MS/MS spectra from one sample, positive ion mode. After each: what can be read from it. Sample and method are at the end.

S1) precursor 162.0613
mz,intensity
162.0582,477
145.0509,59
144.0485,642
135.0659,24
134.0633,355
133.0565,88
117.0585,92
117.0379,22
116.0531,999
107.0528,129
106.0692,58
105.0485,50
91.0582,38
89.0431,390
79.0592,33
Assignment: Ion C6H12NO2S+, likely [M+H]+ of C6H11NO2S; structure open. Retention time: 2.6 min.
Peak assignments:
  m/z 89.0431 C4H9S+ (C2H3NO2 lost)
  m/z 106.0692 C4H12NS+ (C2O2 lost)
  m/z 107.0528 C4H11OS+ (C2HNO lost)
  m/z 116.0531 C5H10NS+ (CH2O2 lost)
  m/z 134.0633 C5H12NOS+ (CO lost)
  m/z 144.0485 C6H10NOS+ (H2O lost)
  m/z 162.0582 precursor

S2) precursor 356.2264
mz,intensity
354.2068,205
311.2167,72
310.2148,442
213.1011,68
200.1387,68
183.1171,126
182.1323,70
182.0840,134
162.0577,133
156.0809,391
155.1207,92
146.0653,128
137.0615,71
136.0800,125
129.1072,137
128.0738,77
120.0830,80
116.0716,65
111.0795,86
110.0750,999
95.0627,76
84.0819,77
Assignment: Unknown. Retention time: 2.9 min.

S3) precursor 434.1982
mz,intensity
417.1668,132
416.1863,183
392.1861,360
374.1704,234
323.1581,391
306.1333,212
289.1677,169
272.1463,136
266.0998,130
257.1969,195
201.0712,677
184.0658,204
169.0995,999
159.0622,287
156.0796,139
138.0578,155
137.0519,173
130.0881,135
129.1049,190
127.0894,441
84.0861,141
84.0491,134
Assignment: Precursor loses H2O to 416.1863, C2H2O to 392.1861, C6H10O5 to 272.1463. Retention time: 0.6 min.

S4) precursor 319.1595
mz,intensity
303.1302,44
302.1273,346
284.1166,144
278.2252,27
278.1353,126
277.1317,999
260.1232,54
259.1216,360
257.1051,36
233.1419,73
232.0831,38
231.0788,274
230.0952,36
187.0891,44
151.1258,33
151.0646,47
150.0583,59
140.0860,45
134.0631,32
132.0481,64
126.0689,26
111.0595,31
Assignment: Likely metal adduct ion. Retention time: 2.9 min.

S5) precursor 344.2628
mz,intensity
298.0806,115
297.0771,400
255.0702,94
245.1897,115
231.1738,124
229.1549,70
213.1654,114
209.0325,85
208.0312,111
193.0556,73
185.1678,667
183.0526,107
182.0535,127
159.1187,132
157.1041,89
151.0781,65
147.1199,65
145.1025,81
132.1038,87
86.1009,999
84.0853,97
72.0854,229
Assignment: No confident match or formula. Retention time: 3.5 min.

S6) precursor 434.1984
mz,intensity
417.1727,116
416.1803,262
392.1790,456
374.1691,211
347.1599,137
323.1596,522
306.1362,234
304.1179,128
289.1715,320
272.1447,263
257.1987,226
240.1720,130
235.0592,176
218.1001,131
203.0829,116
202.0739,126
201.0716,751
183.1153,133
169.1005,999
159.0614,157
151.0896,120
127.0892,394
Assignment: Precursor loses NH3 to 417.1727, C6H10O5 to 272.1447. Retention time: 0.7 min.

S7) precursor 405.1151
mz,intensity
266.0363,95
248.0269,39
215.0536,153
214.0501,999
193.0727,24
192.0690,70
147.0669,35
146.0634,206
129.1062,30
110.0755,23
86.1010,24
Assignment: Ion C14H26N2NaO6S2+, likely [2M+Na]+ of C7H13NO3S; structure open. This ion alone may not settle the call. Retention time: 3.1 min.
Peak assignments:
  m/z 146.0634 C6H12NOS+
  m/z 192.0690 C7H14NO3S+

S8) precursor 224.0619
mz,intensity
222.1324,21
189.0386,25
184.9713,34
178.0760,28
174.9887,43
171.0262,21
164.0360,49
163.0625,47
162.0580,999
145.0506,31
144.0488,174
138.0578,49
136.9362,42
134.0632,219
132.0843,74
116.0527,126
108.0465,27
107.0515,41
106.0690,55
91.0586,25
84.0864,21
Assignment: Ion formula probably C7H14NO5S+. This ion alone may not settle the call. Retention time: 0.7 min.
Peak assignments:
  m/z 106.0690 C4H12NS+
  m/z 116.0527 C5H10NS+
  m/z 134.0632 C5H12NOS+ (C2H2O4 lost)
  m/z 138.0578 C4H12NO2S+ (C3H2O3 lost)
  m/z 144.0488 C6H10NOS+ (CH4O4 lost)
  m/z 162.0580 C6H12NO2S+ (CH2O3 lost)

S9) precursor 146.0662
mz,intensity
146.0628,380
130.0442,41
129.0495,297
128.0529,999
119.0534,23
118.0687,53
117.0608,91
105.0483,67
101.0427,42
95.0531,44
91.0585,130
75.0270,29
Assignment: Ion C6H12NOS+, likely [M+H]+ of C6H11NOS; structure open. Retention time: 3.0 min.
Peak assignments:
  m/z 91.0585 C4H11S+ (C2HNO lost)
  m/z 101.0427 C5H9S+ (CH3NO lost)
  m/z 118.0687 C5H12NS+ (CO lost)
  m/z 128.0529 C6H10NS+ (H2O lost)
  m/z 146.0628 precursor

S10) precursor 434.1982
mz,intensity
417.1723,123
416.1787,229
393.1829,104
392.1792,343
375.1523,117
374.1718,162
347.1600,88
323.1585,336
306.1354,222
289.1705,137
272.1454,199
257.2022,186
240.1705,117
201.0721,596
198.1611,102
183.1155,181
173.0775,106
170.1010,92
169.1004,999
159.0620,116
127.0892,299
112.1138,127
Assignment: Precursor loses NH3 to 417.1723, C6H10O5 to 272.1454. Retention time: 0.7 min.

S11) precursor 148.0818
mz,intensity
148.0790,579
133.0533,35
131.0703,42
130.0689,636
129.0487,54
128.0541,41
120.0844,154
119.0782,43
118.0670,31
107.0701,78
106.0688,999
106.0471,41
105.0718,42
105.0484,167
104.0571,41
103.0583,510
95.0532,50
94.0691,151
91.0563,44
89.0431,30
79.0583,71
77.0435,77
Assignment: Ion C6H14NOS+, likely [M+H]+ of C6H13NOS; structure open. Retention time: 3.6 min.
Peak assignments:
  m/z 77.0435 C3H9S+ (C3H5NO lost)
  m/z 103.0583 C5H11S+ (CH3NO lost)
  m/z 106.0688 C4H12NS+ (C2H2O lost)
  m/z 120.0844 C5H14NS+ (CO lost)
  m/z 130.0689 C6H12NS+ (H2O lost)
  m/z 148.0790 precursor

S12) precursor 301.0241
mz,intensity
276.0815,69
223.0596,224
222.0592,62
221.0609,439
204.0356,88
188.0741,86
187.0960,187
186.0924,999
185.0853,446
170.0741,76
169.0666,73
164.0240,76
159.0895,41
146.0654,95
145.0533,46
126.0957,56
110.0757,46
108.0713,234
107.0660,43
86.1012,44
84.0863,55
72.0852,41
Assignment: Candidate ion formulas, none certain: C12H14ClN2OS2+ (51% of fragment height). Retention time: 1.3 min.

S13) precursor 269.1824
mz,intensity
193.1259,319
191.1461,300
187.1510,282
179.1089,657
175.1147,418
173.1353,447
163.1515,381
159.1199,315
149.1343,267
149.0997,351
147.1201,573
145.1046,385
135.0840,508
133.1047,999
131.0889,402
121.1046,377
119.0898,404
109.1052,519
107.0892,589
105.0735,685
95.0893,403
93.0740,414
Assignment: Not annotated. Retention time: 3.1 min.

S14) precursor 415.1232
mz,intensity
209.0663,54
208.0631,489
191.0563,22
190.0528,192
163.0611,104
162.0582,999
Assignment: Candidate ion formulas, none certain: C14H27N2O8S2+ (100% of fragment height). Retention time: 2.7 min.

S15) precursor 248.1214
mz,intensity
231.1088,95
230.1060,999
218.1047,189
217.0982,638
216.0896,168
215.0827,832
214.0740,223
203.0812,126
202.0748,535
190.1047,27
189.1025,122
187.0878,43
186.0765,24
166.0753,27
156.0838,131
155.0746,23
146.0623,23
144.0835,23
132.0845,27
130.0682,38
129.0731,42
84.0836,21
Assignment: Likely metal adduct ion. Retention time: 2.5 min.

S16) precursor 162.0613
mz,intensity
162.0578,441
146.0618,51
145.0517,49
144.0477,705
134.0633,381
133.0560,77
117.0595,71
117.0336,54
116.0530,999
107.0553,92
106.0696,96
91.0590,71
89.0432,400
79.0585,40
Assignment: Ion C6H12NO2S+, likely [M+H]+ of C6H11NO2S; structure open. Retention time: 2.6 min.
Peak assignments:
  m/z 89.0432 C4H9S+ (C2H3NO2 lost)
  m/z 91.0590 C4H11S+ (C2HNO2 lost)
  m/z 106.0696 C4H12NS+ (C2O2 lost)
  m/z 116.0530 C5H10NS+ (CH2O2 lost)
  m/z 134.0633 C5H12NOS+ (CO lost)
  m/z 144.0477 C6H10NOS+ (H2O lost)
  m/z 162.0578 precursor

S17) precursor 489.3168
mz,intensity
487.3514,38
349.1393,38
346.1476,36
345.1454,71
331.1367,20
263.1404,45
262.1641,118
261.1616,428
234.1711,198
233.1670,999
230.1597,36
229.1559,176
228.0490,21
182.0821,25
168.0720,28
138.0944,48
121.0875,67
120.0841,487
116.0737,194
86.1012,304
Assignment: Ion formula probably C31H41N2O3+. The call may need more than this one scan. Retention time: 4.2 min.
Peak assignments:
  m/z 229.1559 C11H21N2O3+
  m/z 233.1670 C14H21N2O+
  m/z 261.1616 C15H21N2O2+
  m/z 263.1404 C14H19N2O3+

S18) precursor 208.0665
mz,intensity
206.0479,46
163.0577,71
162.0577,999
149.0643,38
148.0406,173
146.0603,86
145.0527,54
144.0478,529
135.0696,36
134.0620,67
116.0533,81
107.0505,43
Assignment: Ion formula probably C7H14NO4S+. A better scan would help confirm this. Retention time: 1.4 min.

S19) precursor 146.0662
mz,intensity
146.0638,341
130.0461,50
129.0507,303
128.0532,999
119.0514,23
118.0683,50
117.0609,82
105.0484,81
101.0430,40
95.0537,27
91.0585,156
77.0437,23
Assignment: Ion C6H12NOS+, likely [M+H]+ of C6H11NOS; structure open. Retention time: 3.0 min.
Peak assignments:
  m/z 91.0585 C4H11S+ (C2HNO lost)
  m/z 118.0683 C5H12NS+ (CO lost)
  m/z 128.0532 C6H10NS+ (H2O lost)
  m/z 146.0638 precursor

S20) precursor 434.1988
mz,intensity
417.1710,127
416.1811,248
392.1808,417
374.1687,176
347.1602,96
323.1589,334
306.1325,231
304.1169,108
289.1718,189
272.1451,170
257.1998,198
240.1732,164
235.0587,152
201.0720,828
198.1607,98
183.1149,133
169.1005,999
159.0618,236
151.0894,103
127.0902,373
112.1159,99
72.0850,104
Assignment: Precursor loses NH3 to 417.1710, C6H10O5 to 272.1451. Retention time: 0.9 min.

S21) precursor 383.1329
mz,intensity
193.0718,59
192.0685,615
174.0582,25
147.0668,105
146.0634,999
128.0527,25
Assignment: Ion formula probably C14H27N2O6S2+. Likely class: Carboxylic acids and derivatives. Retention time: 3.1 min.
Peak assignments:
  m/z 146.0634 C6H12NOS+

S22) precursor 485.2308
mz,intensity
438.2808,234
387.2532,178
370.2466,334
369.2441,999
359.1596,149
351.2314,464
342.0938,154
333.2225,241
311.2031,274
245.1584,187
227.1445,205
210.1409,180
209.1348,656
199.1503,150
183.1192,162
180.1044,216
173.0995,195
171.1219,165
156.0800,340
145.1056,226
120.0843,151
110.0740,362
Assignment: Ion formula probably C24H38O8P+. Retention time: 4.5 min.

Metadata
Source: Mus musculus
Acquired on: impact
This injection: health: Chagas disease (infected); method: LC-MS C18 positive ESI, maXis Impact; extract: 50% methanol; latitude and longitude as deposited: 32.84 N, 117.26 W; treatment: Trypanosoma cruzi infection (CL+Luc); time: day 64 post-infection; infection phase: post; material: feces
